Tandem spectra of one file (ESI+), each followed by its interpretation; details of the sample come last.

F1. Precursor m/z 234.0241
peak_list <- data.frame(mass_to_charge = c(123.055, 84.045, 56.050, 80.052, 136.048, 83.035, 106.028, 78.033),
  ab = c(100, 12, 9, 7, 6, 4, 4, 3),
  ion = c(NA, "C4H6NO+", "C3H6N+", NA, "C4H7N3NaO+ loss of H3PO4", NA, NA, NA))
Result: Likely Phosphocreatine, CN(CC(=O)O)C(=N)NP(=O)(O)O (C4H10N3O5P, [M+Na]+). This ion alone may not settle the call. The spectrum may be mixed. Retention 7.6 min.

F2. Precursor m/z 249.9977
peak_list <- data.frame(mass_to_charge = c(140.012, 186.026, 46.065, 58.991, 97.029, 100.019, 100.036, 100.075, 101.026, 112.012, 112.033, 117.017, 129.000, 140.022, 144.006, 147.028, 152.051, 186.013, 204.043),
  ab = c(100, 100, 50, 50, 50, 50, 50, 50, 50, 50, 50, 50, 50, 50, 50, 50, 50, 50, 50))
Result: Ion formula probably C4H10KN3O5P+. This ion alone may not settle the call. The spectrum may be mixed. Retention 7.6 min.

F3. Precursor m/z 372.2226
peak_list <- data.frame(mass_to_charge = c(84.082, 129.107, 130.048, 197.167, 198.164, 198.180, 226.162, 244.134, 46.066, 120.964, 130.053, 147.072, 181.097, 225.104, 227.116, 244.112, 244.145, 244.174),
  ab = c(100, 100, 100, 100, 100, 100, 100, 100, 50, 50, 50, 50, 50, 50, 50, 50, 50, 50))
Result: Ion formula probably C16H30N5O5+. A better scan would help confirm this. The spectrum may be mixed. Retention 7.6 min.

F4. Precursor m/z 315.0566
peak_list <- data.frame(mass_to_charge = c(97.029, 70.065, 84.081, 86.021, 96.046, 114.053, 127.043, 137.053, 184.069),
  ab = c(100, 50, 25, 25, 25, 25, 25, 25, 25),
  ion = c("C5H5O2+", "C4H8N+", "C5H10N+", NA, "C5H6NO+", NA, NA, NA, NA))
Result: [M+H]+ of C8H15N2O9P; best candidate, uncertain: Phosphoribosyl-N-formylglycineamide, O=CNCC(=O)NC1OC(COP(=O)(O)O)C(O)C1O. A better scan would help confirm this. The spectrum may be mixed. Retention 7.6 min.
Possible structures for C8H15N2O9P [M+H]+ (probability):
Phosphoribosyl-N-formylglycineamide, O=CNCC(=O)NC1OC(COP(=O)(O)O)C(O)C1O (51%)
O=CNCC(=O)NC1OCC(O)C(O)C1OP(=O)(O)O (4%)
NC(=O)CN(C=O)C1OC(CO)C(O)C1OP(=O)(O)O (3%)
not listed (42%)

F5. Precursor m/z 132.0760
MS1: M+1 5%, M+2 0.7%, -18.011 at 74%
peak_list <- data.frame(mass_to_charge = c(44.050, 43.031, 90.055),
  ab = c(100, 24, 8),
  ion = c("C2H6N+ loss of C2H4N2O2", NA, "C3H8NO2+ loss of CH2N2"))
Result: [M+H]+ of C4H9N3O2; probably Creatine, CN(CC(=O)O)C(=N)N or a near isomer. Retention 7.6 min.
Possible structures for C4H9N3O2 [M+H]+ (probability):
Creatine, CN(CC(=O)O)C(=N)N (45%)
not listed (55%)

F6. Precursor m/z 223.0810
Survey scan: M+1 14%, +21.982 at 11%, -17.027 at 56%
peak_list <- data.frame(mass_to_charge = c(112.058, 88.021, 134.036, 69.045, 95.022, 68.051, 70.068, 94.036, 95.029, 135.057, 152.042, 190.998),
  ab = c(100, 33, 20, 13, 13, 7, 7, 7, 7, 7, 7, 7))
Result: Low-mass fragments fit 69.045 C3H5N2+, 68.051 C4H6N+. Retention 7.6 min.

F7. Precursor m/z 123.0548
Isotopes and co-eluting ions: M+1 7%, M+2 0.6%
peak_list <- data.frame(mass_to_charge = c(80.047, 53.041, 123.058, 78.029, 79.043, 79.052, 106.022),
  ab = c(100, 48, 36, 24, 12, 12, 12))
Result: Ion formula C6H7N2O+; adduct and structure open. A better scan would help confirm this. Some main peaks are unassigned, so the spectrum may be mixed. Retention 7.7 min.

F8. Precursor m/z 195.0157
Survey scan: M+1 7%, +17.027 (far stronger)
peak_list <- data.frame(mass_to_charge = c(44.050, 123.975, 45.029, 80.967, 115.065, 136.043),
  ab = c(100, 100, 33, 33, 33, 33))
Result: Ion formula C4H8N2O5P+; adduct and structure open. This ion alone may not settle the call. Some main peaks are unassigned, so the spectrum may be mixed. Retention 7.6 min.

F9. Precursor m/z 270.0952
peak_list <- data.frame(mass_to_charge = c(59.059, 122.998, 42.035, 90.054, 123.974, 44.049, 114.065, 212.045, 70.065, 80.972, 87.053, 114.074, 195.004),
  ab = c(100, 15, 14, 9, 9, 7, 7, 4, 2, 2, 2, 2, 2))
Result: Low-mass fragments fit 114.065 C4H8N3O+, 90.054 C3H8NO2+, 59.059 C2H7N2+, 44.049 C2H6N+. Retention 7.6 min.

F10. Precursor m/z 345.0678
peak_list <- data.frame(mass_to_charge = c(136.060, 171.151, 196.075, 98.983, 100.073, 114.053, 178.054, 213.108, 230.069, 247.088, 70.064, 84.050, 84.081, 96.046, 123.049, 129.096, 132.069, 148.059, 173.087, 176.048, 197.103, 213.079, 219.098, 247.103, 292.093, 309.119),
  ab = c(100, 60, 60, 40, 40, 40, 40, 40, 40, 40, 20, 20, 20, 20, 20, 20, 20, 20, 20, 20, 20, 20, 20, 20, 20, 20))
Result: Low-mass fragments fit 96.046 C5H6NO+, 84.081 C5H10N+, 70.064 C4H8N+. The spectrum may be mixed. Retention 7.6 min.

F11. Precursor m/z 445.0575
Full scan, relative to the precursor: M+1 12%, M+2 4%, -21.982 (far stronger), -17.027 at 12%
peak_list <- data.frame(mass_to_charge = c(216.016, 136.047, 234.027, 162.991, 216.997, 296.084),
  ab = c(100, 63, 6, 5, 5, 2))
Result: Ion formula probably C8H20N6NaO10P2+. Class: Carboxylic acids and derivatives. Retention 7.6 min.
Possible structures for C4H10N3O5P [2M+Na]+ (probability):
Phosphocreatine, CN(CC(=O)O)C(=N)NP(=O)(O)O (30%)
not listed (70%)

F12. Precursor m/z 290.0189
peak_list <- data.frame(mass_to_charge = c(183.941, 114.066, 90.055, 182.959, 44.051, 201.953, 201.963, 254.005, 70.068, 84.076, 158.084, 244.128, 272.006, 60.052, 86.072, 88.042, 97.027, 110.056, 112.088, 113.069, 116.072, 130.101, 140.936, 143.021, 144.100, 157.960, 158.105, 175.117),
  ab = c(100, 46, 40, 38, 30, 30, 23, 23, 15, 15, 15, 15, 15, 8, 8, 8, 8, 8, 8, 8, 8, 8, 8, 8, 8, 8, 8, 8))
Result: Low-mass fragments fit 90.055 C3H8NO2+, 44.051 C2H6N+. Candidate ion formulas, none certain: C6H14NO8P2+ 0.12. Retention 7.6 min.

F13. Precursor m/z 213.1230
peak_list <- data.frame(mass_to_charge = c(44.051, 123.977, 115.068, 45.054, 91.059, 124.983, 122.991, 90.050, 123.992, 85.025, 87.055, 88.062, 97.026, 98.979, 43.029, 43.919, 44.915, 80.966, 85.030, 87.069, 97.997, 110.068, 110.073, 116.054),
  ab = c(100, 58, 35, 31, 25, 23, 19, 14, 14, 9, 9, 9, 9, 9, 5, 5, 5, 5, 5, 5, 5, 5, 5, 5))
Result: Low-mass fragments fit 87.055 C3H7N2O+, 44.051 C2H6N+. The spectrum may be mixed. Retention 7.7 min.

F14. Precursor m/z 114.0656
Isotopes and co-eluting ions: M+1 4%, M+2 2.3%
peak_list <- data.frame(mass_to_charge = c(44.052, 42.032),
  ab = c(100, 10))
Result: Ion formula C4H8N3O+; adduct and structure open. Possibly formed in the source. Some main peaks are unassigned, so the spectrum may be mixed. Retention 7.6 min.

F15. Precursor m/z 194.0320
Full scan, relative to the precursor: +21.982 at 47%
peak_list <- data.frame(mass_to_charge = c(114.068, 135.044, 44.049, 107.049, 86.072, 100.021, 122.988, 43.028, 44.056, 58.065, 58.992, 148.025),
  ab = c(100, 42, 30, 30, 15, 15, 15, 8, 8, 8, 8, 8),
  ion = c("C4H8N3O+ loss of HPO3", NA, "C2H6N+", NA, "C3H8N3+", NA, NA, NA, NA, "C3H8N+", NA, NA))
Result: Ion formula C4H9N3O4P+; adduct and structure open. Retention 7.6 min.
Possible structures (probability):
Phosphocreatine, CN(CC(=O)O)C(=N)NP(=O)(O)O as [M+H-H2O]+ (30%)
Phosphocreatinine, CN1CC(=O)NC1=NP(=O)(O)O as [M+H]+ (30%)
not listed (40%)

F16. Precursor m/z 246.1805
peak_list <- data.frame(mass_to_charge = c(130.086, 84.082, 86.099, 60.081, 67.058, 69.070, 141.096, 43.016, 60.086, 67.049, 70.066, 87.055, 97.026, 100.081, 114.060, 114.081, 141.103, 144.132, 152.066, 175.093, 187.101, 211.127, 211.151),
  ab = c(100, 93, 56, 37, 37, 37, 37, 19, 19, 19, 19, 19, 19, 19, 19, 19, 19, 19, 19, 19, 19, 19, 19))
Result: Low-mass fragments fit 141.103 C7H13N2O+, 87.055 C3H7N2O+, 84.082 C5H10N+, 70.066 C4H8N+, 69.070 C5H9+, 60.081 C3H10N+. Retention 7.7 min.

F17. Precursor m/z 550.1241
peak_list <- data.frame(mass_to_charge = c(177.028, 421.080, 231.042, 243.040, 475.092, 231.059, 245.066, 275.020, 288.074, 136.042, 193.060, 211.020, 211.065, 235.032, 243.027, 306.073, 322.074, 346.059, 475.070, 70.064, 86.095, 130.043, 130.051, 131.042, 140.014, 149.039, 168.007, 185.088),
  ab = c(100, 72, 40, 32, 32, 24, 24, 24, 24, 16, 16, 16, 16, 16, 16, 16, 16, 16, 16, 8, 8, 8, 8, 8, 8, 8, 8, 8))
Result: Precursor loses C2H5NO2 to 475.092, C5H7NO3 to 421.080. Low-mass fragments fit 86.095 C5H12N+, 70.064 C4H8N+. Retention 7.6 min.

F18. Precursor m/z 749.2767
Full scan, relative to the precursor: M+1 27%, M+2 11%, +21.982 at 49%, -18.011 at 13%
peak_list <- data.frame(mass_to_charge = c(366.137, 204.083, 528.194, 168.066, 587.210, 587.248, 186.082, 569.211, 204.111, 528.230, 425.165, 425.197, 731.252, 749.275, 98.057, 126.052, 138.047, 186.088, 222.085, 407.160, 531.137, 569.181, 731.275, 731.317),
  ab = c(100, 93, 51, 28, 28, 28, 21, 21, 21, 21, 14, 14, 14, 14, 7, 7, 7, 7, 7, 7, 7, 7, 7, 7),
  ion = c(NA, NA, "C20H34NO15+", "C8H10NO3+", NA, NA, NA, "C23H37O16+", NA, "C21H38NO14+", NA, NA, NA, "C28H49N2O21+ (precursor)", NA, NA, NA, NA, NA, NA, "C15H31O20+", NA, "C28H47N2O20+ loss of H2O", NA))
Result: Ion C28H49N2O21+, likely [M+H]+ of C28H48N2O21; structure open. Retention 7.6 min.
Possible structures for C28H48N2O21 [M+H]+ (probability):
Glycan Man2a, CC(=O)NC1C(O)OC(CO)C(OC2OC(CO)C(OC3OC(COC4OC(CO)C(O)C(O)C4O)C(O)C(O)C3O)C(O)C2NC(C)=O)C1O (7%)
CC(=O)NC1C(O)OC(CO)C(OC2OC(COC3OC(CO)C(O)C(O)C3NC(C)=O)C(O)C(OC3OC(CO)C(O)C(O)C3O)C2O)C1O (3%)
not listed (90%)

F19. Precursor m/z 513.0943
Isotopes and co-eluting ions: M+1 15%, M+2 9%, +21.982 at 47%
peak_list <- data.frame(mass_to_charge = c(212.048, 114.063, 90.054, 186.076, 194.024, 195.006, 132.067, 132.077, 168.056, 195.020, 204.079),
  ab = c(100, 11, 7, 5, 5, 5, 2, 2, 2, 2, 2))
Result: [M+Na]+ of C14H26N4O11P2; a weak lead is Citicoline, C[N+](C)(C)CCOP(=O)(O)OP(=O)([O-])OCC1OC(n2ccc(N)nc2=O)C(O)C1O or something close to it. What was isolated is the M+2 isotope of that ion. Retention 7.6 min.

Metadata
Sample origin: Homo sapiens
MS platform: ABI Sciex 6600 TripleTOF
Study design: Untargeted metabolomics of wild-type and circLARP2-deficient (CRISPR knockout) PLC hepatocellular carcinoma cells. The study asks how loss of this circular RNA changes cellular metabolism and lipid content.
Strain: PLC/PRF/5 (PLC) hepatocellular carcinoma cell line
Material: Cultured cells
Genotype: circLARP2 knockout
Run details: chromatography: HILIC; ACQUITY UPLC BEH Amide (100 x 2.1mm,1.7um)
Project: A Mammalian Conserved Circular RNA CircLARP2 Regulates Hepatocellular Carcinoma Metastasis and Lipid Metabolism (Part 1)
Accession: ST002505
